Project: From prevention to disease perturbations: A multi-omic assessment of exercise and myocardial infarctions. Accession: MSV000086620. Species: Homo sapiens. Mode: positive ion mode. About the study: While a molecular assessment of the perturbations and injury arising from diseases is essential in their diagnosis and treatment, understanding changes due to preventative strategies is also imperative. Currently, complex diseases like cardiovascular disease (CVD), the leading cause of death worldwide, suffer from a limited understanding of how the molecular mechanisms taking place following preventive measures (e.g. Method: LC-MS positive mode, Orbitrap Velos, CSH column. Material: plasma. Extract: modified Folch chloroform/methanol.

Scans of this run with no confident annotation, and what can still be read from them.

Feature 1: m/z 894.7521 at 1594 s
[575.4703, 100](C39H61NO2+•)  [877.6699, 100]  [573.5325, 85]  [621.4615, 21]  [623.4660, 21](C40H63O5+)  [597.4123, 19]  [599.4551, 8]  [859.6934, 8]  [595.4605, 7]  [285.2195, 5]
[337.2726, 4](C21H37O3+)  [547.4599, 4]  [571.5748, 4]  [287.3212, 4]  [574.5560, 3]  [313.2774, 3]  [267.2344, 3]  [577.4581, 3]  [601.4694, 2]  [878.4029, 2]
[311.2589, 2]  [269.2587, 2]  [625.5703, 2]
-> Ion formula probably C57H100NO6+. Likely class: Glycerolipids.

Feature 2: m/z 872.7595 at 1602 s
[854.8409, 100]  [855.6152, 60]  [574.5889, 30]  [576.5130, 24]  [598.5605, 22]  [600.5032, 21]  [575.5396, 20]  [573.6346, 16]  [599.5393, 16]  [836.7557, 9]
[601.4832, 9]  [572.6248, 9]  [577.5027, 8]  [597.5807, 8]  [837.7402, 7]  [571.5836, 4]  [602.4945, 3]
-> Ion formula probably C55H100NO6+. What was isolated is the M+2 isotope of that ion.

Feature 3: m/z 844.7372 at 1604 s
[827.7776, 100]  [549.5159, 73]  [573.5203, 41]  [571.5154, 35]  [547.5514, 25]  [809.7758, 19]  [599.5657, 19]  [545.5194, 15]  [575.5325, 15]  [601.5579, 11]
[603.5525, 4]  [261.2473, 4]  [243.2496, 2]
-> Ion formula probably C53H98NO6+.

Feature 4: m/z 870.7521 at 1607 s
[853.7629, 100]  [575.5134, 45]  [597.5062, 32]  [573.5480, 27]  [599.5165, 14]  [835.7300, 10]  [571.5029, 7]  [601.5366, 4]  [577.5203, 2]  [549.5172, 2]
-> Ion formula probably C55H100NO6+.

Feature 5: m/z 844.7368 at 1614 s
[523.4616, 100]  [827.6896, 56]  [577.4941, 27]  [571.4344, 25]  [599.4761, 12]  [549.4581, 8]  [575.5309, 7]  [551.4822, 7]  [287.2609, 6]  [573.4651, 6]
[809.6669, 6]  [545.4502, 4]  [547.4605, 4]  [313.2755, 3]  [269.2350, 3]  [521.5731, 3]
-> Ion formula probably C53H98NO6+. Some main peaks are unassigned, so the spectrum may be mixed.

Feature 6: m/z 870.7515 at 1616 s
[549.5471, 100]  [853.7699, 63]  [597.5303, 18]  [599.5604, 11](C37H75O5+)  [575.5473, 9]  [571.5189, 7]  [577.5588, 6]  [287.2732, 5](C21H35+)  [573.5491, 5]  [625.5786, 5]
[835.7939, 5]  [603.5782, 4]  [269.2622, 3]  [547.6431, 3]  [313.3274, 2]  [601.5551, 2]
-> The ion is C55H100NO6+. Likely class: Glycerolipids. A better scan would help confirm this.

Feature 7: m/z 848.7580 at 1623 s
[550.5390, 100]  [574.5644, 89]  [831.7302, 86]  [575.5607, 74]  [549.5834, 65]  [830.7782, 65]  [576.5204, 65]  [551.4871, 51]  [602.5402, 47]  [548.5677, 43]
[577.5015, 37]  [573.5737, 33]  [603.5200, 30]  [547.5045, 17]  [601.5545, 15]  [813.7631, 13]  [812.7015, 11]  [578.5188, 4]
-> Ion formula probably C53H100NO6+. What was isolated is the M+2 isotope of that ion.

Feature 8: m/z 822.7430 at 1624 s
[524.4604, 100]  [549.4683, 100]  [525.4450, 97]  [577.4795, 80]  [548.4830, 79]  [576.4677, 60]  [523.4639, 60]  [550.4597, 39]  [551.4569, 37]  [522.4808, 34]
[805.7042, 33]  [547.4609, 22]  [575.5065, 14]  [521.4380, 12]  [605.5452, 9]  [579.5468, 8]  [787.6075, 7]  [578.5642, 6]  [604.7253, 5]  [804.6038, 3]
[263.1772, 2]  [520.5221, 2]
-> Ion formula probably C51H98NO6+. What was isolated is the M+2 isotope of that ion.

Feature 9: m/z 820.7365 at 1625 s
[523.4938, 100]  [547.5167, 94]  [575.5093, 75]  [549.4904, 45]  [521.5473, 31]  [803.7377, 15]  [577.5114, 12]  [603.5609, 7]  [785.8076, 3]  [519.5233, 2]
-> The ion is C51H98NO6+. A better scan would help confirm this.

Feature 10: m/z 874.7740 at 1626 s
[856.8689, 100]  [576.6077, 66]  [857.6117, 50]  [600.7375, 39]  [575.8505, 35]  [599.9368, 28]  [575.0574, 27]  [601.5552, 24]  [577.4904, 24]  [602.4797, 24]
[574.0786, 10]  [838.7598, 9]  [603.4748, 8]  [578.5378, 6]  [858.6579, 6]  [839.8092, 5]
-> Ion formula probably C55H102NO6+. What was isolated is the M+2 isotope of that ion.

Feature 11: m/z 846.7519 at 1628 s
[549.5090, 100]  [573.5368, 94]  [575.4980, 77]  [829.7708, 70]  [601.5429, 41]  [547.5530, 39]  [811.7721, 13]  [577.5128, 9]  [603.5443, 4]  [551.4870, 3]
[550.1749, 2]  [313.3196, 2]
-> The ion is C53H100NO6+.

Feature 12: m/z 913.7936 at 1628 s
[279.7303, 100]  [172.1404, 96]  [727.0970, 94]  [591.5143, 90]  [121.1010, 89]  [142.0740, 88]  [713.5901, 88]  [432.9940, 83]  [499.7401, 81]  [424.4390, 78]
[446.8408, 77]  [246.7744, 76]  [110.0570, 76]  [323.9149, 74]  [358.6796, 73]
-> Ion formula probably C57H105N2O6+. This ion alone may not settle the call.

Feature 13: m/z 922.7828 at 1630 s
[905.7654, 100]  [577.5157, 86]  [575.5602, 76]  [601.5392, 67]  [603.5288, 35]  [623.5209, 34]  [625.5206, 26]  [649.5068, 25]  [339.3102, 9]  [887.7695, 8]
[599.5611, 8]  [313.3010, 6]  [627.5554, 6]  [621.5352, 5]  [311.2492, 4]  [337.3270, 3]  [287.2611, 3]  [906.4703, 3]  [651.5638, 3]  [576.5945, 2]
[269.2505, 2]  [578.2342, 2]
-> Ion formula probably C59H104NO6+.

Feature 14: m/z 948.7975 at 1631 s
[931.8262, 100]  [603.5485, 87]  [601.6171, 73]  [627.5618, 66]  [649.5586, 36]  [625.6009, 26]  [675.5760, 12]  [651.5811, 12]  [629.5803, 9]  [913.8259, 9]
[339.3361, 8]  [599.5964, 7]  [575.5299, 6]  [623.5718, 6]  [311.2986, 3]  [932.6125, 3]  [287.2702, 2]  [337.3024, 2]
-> Ion formula probably C61H106NO6+. A better scan would help confirm this.

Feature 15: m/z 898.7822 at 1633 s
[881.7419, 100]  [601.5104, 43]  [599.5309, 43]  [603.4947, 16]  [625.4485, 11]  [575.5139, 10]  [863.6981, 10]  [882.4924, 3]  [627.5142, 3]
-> Ion formula probably C57H104NO6+. A better scan would help confirm this.

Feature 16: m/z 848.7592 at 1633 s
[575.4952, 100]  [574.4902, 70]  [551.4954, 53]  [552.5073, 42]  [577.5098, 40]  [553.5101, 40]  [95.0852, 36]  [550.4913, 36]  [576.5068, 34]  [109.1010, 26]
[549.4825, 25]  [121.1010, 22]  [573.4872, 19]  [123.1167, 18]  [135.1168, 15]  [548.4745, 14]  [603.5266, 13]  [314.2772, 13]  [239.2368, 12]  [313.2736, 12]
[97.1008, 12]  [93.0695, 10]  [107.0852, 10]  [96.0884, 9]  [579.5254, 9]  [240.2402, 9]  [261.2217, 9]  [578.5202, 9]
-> Ion formula probably C53H100NO6+. What was isolated is the M+2 isotope of that ion.

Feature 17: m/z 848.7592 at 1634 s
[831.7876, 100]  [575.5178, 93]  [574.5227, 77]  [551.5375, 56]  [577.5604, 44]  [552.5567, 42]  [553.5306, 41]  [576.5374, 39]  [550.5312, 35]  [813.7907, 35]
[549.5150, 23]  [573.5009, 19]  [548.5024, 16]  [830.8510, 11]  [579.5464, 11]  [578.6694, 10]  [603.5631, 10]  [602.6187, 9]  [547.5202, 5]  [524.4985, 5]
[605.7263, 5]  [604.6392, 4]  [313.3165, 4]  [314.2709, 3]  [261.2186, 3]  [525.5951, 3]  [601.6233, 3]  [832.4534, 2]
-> Ion formula probably C53H100NO6+. What was isolated is the M+2 isotope of that ion.

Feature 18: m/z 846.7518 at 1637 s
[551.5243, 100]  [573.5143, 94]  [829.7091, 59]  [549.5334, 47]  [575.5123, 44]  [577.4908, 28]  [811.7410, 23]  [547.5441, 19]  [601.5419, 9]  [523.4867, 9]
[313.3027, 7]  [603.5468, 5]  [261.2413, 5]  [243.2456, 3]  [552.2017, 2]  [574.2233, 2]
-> The ion is C53H100NO6+. A better scan would help confirm this.

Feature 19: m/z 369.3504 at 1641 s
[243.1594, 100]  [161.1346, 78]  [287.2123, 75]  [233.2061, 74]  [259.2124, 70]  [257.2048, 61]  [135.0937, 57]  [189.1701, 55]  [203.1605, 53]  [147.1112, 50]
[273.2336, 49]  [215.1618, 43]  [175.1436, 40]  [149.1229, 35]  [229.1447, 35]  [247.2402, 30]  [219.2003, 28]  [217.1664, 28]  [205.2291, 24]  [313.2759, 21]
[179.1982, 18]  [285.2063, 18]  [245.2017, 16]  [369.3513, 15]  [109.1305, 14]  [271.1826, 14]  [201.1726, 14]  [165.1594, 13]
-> Ion formula probably C27H45+. A better scan would help confirm this. Some main peaks are unassigned, so the spectrum may be mixed.
